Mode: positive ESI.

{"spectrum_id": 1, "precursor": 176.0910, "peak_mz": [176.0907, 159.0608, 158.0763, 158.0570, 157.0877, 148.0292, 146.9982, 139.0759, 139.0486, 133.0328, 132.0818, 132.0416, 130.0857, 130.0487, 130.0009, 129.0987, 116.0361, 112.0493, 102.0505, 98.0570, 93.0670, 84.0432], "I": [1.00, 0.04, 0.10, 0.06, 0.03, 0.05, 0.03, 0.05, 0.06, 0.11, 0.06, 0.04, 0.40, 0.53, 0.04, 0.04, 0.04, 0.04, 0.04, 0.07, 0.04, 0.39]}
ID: Ion C7H14NO4+, likely [M+H]+ of C7H13NO4; structure open. Likely class: Carboxylic acids and derivatives. This scan alone may not settle the call. (p = 0.89). RT 26 s.
Possible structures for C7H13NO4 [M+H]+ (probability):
- Poly(gamma-ethyl L-glutamate), CCOC(=O)CCC(N)C(=O)O (0.31)
- something else (0.69)

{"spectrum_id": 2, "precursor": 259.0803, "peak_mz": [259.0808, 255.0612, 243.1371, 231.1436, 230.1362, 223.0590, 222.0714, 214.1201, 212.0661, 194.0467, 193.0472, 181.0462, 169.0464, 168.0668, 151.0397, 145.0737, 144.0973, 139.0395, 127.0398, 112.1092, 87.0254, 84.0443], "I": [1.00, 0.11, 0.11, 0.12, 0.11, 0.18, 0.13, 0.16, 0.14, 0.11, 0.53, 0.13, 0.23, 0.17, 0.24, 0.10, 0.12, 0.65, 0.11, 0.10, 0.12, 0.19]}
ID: Ion formula probably C11H15O7+. RT 34 s.

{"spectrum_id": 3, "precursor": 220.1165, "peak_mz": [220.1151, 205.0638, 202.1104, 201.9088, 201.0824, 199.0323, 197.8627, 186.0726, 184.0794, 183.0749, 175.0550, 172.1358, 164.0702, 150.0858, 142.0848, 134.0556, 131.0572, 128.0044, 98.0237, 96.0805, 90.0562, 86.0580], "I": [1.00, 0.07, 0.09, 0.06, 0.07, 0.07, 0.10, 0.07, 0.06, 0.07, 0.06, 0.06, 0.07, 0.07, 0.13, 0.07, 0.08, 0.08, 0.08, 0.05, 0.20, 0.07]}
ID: By mass alone: 96.0805 C6H10N+. RT 38 s.

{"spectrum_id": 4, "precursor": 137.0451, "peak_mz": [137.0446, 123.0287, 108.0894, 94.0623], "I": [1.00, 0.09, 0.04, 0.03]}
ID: Ion formula probably C5H5N4O+. May be an in-source fragment. (p = 0.69). RT 38 s.

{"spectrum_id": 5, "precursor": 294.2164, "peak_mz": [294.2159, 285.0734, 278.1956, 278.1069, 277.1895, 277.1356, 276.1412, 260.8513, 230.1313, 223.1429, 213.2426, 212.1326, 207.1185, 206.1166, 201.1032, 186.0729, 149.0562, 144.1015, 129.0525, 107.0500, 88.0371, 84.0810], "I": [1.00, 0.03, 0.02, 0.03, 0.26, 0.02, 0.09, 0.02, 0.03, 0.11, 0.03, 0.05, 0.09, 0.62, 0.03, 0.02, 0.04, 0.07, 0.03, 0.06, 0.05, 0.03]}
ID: Fragments: 277.1895 C16H25N2O2+, 223.1429 C12H19N2O2+, 206.1166 C12H16NO2+, 144.1015 C7H14NO2+. Ion C16H28N3O2+, likely [M+H]+ of C16H27N3O2; structure open. (p = 0.90). RT 34 s.

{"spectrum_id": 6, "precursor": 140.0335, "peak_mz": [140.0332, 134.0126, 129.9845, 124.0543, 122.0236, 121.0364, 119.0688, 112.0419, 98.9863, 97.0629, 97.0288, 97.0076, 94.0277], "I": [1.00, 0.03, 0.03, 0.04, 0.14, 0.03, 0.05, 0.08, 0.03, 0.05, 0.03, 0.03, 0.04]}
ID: Main product ions: 122.0236 C6H4NO2+, 97.0288 C5H5O2+, 94.0277 C5H4NO+. Ion C6H6NO3+, likely [M+H]+ of C6H5NO3; structure open. RT 27 s.

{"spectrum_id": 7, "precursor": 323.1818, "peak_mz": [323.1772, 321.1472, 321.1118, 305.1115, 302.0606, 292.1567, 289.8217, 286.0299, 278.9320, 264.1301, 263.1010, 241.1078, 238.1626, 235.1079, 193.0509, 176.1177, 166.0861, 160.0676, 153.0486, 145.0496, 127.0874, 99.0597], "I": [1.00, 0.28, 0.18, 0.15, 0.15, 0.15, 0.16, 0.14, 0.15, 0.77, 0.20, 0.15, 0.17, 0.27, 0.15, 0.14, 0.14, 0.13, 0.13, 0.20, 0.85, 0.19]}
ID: No annotation. RT 36 s.

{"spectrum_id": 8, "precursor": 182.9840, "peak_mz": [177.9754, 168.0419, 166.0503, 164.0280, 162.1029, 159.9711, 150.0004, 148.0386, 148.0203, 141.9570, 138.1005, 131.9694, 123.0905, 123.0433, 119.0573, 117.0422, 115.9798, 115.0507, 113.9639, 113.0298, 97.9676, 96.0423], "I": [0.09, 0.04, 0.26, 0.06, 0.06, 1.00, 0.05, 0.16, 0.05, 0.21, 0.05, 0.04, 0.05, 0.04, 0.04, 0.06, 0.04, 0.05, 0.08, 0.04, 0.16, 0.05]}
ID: Reads as inorganic or metal-containing ion. (p = 0.80). RT 38 s.

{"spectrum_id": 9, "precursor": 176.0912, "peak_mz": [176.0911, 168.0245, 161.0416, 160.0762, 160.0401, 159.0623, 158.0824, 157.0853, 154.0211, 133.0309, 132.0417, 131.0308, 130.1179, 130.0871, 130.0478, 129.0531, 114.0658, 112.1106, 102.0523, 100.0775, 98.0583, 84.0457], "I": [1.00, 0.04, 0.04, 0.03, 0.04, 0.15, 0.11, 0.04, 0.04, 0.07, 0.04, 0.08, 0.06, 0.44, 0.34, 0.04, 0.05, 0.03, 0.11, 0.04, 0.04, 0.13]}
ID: The ion is C7H14NO4+. RT 27 s.

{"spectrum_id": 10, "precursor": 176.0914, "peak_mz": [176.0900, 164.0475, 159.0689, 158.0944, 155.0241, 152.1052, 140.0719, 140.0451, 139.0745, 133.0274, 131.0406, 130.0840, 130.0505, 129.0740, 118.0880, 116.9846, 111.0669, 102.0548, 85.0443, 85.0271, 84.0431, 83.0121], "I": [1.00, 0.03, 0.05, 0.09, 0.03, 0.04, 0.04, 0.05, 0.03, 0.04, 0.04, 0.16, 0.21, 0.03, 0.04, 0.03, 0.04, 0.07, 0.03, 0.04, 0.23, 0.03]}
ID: Assigned ions: 102.0548 C4H8NO2+, 84.0431 C4H6NO+. Ion C7H14NO4+, likely [M+H]+ of C7H13NO4; structure open. RT 28 s.

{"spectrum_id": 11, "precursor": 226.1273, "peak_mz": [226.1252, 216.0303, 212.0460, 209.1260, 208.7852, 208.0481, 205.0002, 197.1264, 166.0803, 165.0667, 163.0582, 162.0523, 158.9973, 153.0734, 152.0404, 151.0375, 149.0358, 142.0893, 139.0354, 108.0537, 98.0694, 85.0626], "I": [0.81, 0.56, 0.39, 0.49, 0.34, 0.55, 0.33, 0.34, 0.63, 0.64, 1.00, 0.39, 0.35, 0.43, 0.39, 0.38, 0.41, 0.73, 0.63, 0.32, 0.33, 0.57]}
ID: Ion formula probably C8H20NO6+. This scan alone may not settle the call. Some main peaks are unassigned, so the spectrum may be mixed. RT 28 s.

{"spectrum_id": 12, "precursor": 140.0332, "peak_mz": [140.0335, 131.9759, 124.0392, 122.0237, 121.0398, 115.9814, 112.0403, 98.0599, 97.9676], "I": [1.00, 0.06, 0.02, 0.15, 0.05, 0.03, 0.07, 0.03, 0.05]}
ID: The ion is C6H6NO3+. This scan alone may not settle the call. RT 25 s.

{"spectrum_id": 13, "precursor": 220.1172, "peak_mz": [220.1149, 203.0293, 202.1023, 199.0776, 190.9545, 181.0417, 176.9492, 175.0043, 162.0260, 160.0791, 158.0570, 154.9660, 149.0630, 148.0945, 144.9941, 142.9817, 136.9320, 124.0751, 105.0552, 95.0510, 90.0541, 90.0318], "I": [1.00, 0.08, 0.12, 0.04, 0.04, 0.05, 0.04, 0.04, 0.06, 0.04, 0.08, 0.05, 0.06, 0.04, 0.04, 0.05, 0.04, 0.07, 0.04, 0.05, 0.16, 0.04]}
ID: By mass alone: 90.0541 C3H8NO2+. RT 40 s.

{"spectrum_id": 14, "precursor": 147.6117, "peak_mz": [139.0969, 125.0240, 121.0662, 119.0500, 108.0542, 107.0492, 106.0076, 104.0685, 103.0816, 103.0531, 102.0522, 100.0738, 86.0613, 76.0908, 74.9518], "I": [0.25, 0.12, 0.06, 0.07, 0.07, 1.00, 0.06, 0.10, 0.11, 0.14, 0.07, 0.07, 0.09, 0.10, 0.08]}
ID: No confident match or formula. RT 30 s.

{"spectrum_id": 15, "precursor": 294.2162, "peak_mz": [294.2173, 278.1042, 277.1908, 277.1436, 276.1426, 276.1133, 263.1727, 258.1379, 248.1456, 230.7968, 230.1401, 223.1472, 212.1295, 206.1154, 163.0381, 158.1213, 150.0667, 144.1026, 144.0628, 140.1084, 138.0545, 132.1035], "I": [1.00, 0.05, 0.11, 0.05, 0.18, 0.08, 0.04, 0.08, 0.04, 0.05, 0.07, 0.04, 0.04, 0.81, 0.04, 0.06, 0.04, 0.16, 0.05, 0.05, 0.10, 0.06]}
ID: Ion formula probably C16H28N3O2+. This scan alone may not settle the call. RT 32 s.

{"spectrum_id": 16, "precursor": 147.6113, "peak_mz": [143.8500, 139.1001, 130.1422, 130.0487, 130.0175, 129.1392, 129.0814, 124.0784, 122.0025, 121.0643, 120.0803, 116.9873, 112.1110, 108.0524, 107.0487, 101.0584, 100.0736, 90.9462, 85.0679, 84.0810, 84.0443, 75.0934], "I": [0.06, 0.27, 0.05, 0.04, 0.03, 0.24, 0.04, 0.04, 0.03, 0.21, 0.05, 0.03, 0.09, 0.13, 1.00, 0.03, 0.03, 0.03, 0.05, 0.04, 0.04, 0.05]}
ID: Unassigned. RT 33 s.

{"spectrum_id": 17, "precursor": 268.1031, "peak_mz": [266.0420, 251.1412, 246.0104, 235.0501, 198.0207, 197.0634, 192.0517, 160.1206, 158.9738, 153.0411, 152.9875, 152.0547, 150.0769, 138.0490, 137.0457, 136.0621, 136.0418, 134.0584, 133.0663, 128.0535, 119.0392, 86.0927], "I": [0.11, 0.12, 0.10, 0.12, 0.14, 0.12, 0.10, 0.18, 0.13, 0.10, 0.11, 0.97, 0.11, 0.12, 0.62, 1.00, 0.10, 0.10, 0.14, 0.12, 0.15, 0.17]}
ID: Main product ions: 150.0769 C6H8N5+, 137.0457 C5H5N4O+. Ion C10H14N5O4+, likely [M+H]+ of C10H13N5O4; structure open. RT 38 s.

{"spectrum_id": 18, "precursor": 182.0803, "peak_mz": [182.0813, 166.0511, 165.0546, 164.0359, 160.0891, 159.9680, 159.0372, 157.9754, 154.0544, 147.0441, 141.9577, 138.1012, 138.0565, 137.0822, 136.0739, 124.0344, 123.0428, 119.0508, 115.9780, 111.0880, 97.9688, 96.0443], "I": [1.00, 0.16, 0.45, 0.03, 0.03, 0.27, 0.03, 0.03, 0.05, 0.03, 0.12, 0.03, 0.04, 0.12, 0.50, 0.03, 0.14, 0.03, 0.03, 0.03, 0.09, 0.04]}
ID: The ion is C9H12NO3+. This scan alone may not settle the call. RT 26 s.

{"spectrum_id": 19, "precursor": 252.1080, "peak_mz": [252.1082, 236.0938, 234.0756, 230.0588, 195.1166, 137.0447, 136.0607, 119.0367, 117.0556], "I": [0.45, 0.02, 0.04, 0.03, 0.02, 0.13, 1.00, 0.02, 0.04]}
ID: Ion C10H14N5O3+, likely [M+H]+ of C10H13N5O3; structure open. This scan alone may not settle the call. (p = 0.85). RT 38 s.
Possible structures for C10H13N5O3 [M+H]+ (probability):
- cordycepin, Nc1ncnc2c1ncn2C1OC(CO)CC1O (0.23)
- 5'-deoxyadenosine, CC1OC(n2cnc3c(N)ncnc32)C(O)C1O (0.06)
- Oxetanocin A, Nc1ncnc2c1ncn2C1OC(CO)C1CO (0.05)
- Deoxyadenosine, Nc1ncnc2c1ncn2C1CC(O)C(CO)O1 (0.04)
- Nc1ncnc2c1ncn2C1OCC(CO)C1O (0.03)
- something else (0.59)

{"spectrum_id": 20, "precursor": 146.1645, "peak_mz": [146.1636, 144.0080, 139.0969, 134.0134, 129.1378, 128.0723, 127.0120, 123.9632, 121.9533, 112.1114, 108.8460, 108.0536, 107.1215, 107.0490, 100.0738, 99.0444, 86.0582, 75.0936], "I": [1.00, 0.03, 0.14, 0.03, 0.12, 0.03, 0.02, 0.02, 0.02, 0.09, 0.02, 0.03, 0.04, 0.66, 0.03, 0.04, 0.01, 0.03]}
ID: The ion is C7H20N3+. RT 36 s.

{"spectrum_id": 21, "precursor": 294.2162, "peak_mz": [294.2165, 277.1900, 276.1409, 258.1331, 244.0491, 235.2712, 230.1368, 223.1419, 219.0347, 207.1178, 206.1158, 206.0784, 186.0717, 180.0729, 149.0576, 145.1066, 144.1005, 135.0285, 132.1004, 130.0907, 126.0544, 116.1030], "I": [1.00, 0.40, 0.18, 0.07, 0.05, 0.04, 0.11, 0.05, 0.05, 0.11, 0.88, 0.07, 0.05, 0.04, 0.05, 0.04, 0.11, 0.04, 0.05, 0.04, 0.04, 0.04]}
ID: Fragment formulas: 277.1900 C16H25N2O2+, 223.1419 C12H19N2O2+, 206.1158 C12H16NO2+, 144.1005 C7H14NO2+. Ion C16H28N3O2+, likely [M+H]+ of C16H27N3O2; structure open. (p = 0.89). RT 33 s.

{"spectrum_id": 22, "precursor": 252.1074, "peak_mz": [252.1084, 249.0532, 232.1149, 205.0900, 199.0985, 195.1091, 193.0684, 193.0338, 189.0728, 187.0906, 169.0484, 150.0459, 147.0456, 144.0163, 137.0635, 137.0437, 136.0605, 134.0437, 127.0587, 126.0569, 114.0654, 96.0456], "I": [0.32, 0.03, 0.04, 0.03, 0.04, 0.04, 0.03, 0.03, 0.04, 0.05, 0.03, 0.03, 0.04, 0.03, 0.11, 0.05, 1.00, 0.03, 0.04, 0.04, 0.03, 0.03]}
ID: Ion C10H14N5O3+, likely [M+H]+ of C10H13N5O3; structure open. This scan alone may not settle the call. (p = 0.84). RT 24 s.
Possible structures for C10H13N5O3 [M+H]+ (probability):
- cordycepin, Nc1ncnc2c1ncn2C1OC(CO)CC1O (0.19)
- 5'-deoxyadenosine, CC1OC(n2cnc3c(N)ncnc32)C(O)C1O (0.07)
- Deoxyadenosine, Nc1ncnc2c1ncn2C1CC(O)C(CO)O1 (0.05)
- Oxetanocin A, Nc1ncnc2c1ncn2C1OC(CO)C1CO (0.03)
- something else (0.66)

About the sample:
Organism: Mus musculus
MS platform: maXis
Preparation in this study: Tissue and biofluid extracts analysed by LC-MS/MS on a Bruker maXis qTOF; dilution series and pooled mixes included as quality controls.
Study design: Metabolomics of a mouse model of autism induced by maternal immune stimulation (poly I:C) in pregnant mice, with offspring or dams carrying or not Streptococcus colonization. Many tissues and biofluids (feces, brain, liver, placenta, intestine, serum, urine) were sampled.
Material: feces
Treatment: saline, Streptococcus
Title: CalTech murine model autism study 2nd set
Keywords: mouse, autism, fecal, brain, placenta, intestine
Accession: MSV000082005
